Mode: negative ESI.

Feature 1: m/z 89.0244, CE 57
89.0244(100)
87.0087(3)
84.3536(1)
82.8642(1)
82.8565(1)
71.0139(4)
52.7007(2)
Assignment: Ion formula C3H5O3-; adduct and structure open. A better scan would help confirm this. tR 219 s.

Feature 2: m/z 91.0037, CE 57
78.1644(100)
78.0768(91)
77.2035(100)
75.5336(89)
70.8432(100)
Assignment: Ion formula probably C2H3O4-. A better scan would help confirm this. Some main peaks are unassigned, so the spectrum may be mixed. tR 200 s.

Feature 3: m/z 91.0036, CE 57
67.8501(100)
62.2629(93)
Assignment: Ion formula probably C2H3O4-. A better scan would help confirm this. tR 208 s.

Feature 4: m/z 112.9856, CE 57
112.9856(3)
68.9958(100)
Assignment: Ion formula probably C2H2NaO4-. This ion alone may not settle the call. tR 231 s.
Peak assignments: 112.9856 precursor; 68.9958 CH2NaO2-

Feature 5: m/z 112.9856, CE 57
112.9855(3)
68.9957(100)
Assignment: Ion formula probably C2H2NaO4-. This ion alone may not settle the call. tR 240 s.
Peak assignments: 112.9855 precursor; 68.9957 CH2NaO2-

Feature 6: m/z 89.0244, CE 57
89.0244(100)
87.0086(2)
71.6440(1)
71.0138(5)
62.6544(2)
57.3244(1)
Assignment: Ion formula C3H5O3-; adduct and structure open. A better scan would help confirm this. tR 210 s.

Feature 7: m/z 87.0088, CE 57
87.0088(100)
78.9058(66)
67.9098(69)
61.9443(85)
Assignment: Ion formula C3H3O3-; adduct and structure open. Some main peaks are unassigned, so the spectrum may be mixed. tR 220 s.

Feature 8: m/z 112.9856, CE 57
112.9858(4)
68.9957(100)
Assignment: Ion formula probably C2H2NaO4-. This ion alone may not settle the call. tR 236 s.
Peak assignments: 112.9858 precursor; 68.9957 CH2NaO2-

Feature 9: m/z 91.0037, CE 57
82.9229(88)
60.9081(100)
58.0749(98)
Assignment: Ion formula probably C2H3O4-. tR 235 s.

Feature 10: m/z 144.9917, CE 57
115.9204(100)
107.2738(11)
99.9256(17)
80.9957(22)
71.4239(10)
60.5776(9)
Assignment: Ion formula probably C3HF4O2-. A better scan would help confirm this. Some main peaks are unassigned, so the spectrum may be mixed. The spectrum may be mixed. tR 251 s.

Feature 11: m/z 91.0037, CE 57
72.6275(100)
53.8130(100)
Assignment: Ion formula probably C2H3O4-. A better scan would help confirm this. Some main peaks are unassigned, so the spectrum may be mixed. tR 239 s.

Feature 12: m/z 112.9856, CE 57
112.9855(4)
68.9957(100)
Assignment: Ion formula probably C2H2NaO4-. This ion alone may not settle the call. tR 205 s.
Peak assignments: 112.9855 precursor; 68.9957 CH2NaO2-

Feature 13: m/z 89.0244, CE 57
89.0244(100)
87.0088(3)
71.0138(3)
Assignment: Ion formula C3H5O3-; adduct and structure open. A better scan would help confirm this. tR 250 s.

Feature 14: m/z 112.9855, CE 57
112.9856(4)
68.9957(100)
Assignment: Ion formula probably C2H2NaO4-. This ion alone may not settle the call. tR 209 s.
Peak assignments: 112.9856 precursor; 68.9957 CH2NaO2-

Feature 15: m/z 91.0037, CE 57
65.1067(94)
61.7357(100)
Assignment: Ion formula probably C2H3O4-. A better scan would help confirm this. Some main peaks are unassigned, so the spectrum may be mixed. tR 244 s.

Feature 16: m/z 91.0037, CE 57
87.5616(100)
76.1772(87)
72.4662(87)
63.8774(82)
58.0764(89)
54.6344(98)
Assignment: Ion formula probably C2H3O4-. A better scan would help confirm this. Some main peaks are unassigned, so the spectrum may be mixed. tR 204 s.

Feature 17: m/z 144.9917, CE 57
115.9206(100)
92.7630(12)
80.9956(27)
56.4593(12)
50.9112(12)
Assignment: Ion formula probably C3HF4O2-. A better scan would help confirm this. Some main peaks are unassigned, so the spectrum may be mixed. The spectrum may be mixed. tR 220 s.

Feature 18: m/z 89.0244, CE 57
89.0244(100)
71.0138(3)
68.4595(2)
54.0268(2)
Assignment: Ion formula C3H5O3-; adduct and structure open. A better scan would help confirm this. tR 201 s.

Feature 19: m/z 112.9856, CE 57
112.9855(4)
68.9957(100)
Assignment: Ion formula probably C2H2NaO4-. This ion alone may not settle the call. tR 222 s.
Peak assignments: 112.9855 precursor; 68.9957 CH2NaO2-

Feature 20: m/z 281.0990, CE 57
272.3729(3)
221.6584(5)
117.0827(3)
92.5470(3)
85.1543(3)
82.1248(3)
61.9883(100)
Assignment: Ion formula C9H17N2O8-; adduct and structure open. A better scan would help confirm this. tR 203 s.

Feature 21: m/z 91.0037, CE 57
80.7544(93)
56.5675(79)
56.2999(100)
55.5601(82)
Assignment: Ion formula probably C2H3O4-. A better scan would help confirm this. Some main peaks are unassigned, so the spectrum may be mixed. tR 252 s.

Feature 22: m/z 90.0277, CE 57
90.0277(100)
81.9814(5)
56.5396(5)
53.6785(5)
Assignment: Ion formula C3H5O3-; adduct and structure open. The selected precursor is its M+1 isotope peak. tR 244 s.

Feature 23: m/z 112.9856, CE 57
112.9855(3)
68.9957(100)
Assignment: Ion formula probably C2H2NaO4-. This ion alone may not settle the call. tR 248 s.
Peak assignments: 112.9855 precursor; 68.9957 CH2NaO2-

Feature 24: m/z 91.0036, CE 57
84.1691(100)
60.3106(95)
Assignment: Ion formula probably C2H3O4-. A better scan would help confirm this. tR 222 s.

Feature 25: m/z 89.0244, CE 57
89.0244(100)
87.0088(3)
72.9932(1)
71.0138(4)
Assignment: Likely formula C3H6O3 ([M-H]-, ion C3H5O3-). Class: Organooxygen compounds. A better scan would help confirm this. tR 236 s.
Peak assignments: 89.0244 precursor; 72.9932 C2HO3-; 71.0138 C3H3O2-
Possible structures for C3H6O3 [M-H]- (probability): Dihydroxyacetone, O=C(CO)CO (40%); 1,1-dihydroxypropan-2-one, CC(=O)C(O)O (11%); Lactic acid, CC(O)C(=O)O (9%); other (40%)

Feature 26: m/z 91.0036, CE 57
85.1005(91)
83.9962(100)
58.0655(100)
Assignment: Ion formula probably C2H3O4-. A better scan would help confirm this. tR 213 s.

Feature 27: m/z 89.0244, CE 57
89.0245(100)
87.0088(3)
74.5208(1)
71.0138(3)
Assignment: Ion formula C3H5O3-; adduct and structure open. A better scan would help confirm this. tR 232 s.

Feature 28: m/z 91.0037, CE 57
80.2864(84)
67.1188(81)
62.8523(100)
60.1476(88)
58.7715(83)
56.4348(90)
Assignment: Ion formula probably C2H3O4-. A better scan would help confirm this. Some main peaks are unassigned, so the spectrum may be mixed. tR 256 s.

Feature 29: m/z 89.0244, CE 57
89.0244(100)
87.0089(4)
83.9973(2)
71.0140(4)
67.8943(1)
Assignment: Ion formula C3H5O3-; adduct and structure open. A better scan would help confirm this. tR 215 s.

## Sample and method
Source: Homo sapiens
Acquired on: Thermo Q Exactive HF hybrid Orbitrap
Preparation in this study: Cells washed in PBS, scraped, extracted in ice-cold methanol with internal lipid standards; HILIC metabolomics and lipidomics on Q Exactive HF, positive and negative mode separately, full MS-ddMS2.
Strain: A549
Time: 4 days
Material: A549 cells
Treatment: mock infection (DMEM only)
Run details: genotype: Human
Dataset: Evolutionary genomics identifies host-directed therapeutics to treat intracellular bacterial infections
